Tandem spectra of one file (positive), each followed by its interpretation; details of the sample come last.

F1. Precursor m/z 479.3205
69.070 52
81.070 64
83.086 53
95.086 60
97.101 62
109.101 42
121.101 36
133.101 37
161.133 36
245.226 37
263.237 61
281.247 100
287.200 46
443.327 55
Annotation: Fragments with one fitting formula: 161.133 C12H17+, 133.101 C10H13+, 121.101 C9H13+, 109.101 C8H13+, 97.101 C7H13+, 95.086 C7H11+, 83.086 C6H11+, 81.070 C6H9+, 69.070 C5H9+. No formula scored well. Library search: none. It comes off at 232 s.

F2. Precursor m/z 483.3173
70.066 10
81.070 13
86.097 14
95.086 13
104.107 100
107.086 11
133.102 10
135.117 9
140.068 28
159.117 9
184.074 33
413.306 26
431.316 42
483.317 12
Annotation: Fragments with one fitting formula: 159.117 C12H15+, 135.117 C10H15+, 133.102 C10H13+, 107.086 C8H11+, 104.107 C5H14NO+, 95.086 C7H11+, 86.097 C5H12N+, 81.070 C6H9+, 70.066 C4H8N+. Commonly read as 104.107 (choline), though other structures fit. No formula scored well. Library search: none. It comes off at 233 s.

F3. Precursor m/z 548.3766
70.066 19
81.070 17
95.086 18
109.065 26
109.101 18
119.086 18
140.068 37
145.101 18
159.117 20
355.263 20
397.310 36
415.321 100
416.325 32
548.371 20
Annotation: Fragments with one fitting formula: 159.117 C12H15+, 145.101 C11H13+, 119.086 C9H11+, 109.101 C8H13+, 109.065 C7H9O+, 95.086 C7H11+, 81.070 C6H9+, 70.066 C4H8N+. Commonly read as 70.066 (proline immonium), though other structures fit. No formula scored well. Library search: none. It comes off at 244 s.

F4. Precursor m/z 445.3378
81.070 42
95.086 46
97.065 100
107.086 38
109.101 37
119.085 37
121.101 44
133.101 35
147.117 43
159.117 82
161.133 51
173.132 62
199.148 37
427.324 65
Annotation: Fragments with one fitting formula: 173.132 C13H17+, 161.133 C12H17+, 159.117 C12H15+, 147.117 C11H15+, 133.101 C10H13+, 121.101 C9H13+, 119.085 C9H11+, 109.101 C8H13+, 107.086 C8H11+, 97.065 C6H9O+, 95.086 C7H11+, 81.070 C6H9+. No formula scored well. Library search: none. It comes off at 253 s.

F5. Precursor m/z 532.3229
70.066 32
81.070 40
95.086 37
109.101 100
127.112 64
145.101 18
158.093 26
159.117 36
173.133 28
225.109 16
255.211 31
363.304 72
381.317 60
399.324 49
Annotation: Fragments with one fitting formula: 173.133 C13H17+, 159.117 C12H15+, 145.101 C11H13+, 127.112 C8H15O+, 109.101 C8H13+, 95.086 C7H11+, 81.070 C6H9+, 70.066 C4H8N+. Commonly read as 70.066 (proline immonium), though other structures fit. Ranked ion formulas (unconfirmed): C28H47NNaO7+ (95% of fragment height). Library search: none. It comes off at 262 s.

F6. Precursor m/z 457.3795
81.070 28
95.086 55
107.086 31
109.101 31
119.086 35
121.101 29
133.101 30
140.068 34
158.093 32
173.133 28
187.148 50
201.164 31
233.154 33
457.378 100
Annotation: Fragments with one fitting formula: 173.133 C13H17+, 133.101 C10H13+, 121.101 C9H13+, 119.086 C9H11+, 109.101 C8H13+, 107.086 C8H11+, 95.086 C7H11+, 81.070 C6H9+. Ranked ion formulas (unconfirmed): C29H49N2O2+ (90% of fragment height). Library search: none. It comes off at 279 s.

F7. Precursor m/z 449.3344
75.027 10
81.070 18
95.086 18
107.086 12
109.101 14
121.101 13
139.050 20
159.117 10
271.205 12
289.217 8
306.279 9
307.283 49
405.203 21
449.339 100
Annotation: Fragments with one fitting formula: 159.117 C12H15+, 139.050 C6H7N2O2+, 121.101 C9H13+, 109.101 C8H13+, 107.086 C8H11+, 95.086 C7H11+, 81.070 C6H9+. No formula scored well. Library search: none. It comes off at 292 s.

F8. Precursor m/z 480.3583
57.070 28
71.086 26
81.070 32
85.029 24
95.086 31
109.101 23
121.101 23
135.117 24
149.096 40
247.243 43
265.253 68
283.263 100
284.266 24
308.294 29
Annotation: Fragments with one fitting formula: 149.096 C10H13O+, 135.117 C10H15+, 121.101 C9H13+, 109.101 C8H13+, 95.086 C7H11+, 85.029 C4H5O2+, 81.070 C6H9+, 71.086 C5H11+, 57.070 C4H9+. Ranked ion formulas (unconfirmed): C30H46N3O2+ (95% of fragment height). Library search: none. It comes off at 293 s.

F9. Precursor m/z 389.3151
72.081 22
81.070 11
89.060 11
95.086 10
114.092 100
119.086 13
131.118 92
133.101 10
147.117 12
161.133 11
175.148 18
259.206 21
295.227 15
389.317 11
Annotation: Fragments with one fitting formula: 161.133 C12H17+, 147.117 C11H15+, 133.101 C10H13+, 131.118 C6H15N2O+, 119.086 C9H11+, 114.092 C6H12NO+, 95.086 C7H11+, 89.060 C4H9O2+, 81.070 C6H9+, 72.081 C4H10N+. Ranked ion formulas (unconfirmed): C24H41N2O2+ (88% of fragment height). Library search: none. It comes off at 294 s.

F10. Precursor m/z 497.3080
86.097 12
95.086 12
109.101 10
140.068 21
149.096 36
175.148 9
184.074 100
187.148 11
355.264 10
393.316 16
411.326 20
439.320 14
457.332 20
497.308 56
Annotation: Fragments with one fitting formula: 149.096 C10H13O+, 109.101 C8H13+, 95.086 C7H11+, 86.097 C5H12N+. No formula scored well. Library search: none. It comes off at 306 s.

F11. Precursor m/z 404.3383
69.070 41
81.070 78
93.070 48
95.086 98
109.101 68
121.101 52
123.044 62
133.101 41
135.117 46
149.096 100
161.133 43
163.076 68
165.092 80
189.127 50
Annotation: Tentative composition C22H46NO5+. This ion alone may not settle the call. It comes off at 307 s.
Peaks: 189.127 C13H17O+ | 165.092 C10H13O2+ | 163.076 C10H11O2+ | 161.133 C12H17+ | 149.096 C10H13O+ | 135.117 C10H15+ | 133.101 C10H13+ | 123.044 C7H7O2+ | 121.101 C9H13+ | 109.101 C8H13+ | 95.086 C7H11+ | 93.070 C7H9+ | 81.070 C6H9+ | 69.070 C5H9+

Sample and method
Organism or sample type: Mus musculus
Instrument: Q Exactive
Study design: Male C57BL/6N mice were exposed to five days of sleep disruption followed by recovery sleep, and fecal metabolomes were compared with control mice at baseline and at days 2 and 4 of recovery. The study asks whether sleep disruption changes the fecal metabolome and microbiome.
Strain: C57BL/6N
Method: C18 UHPLC, Q Exactive, positive mode
Material: feces
Study: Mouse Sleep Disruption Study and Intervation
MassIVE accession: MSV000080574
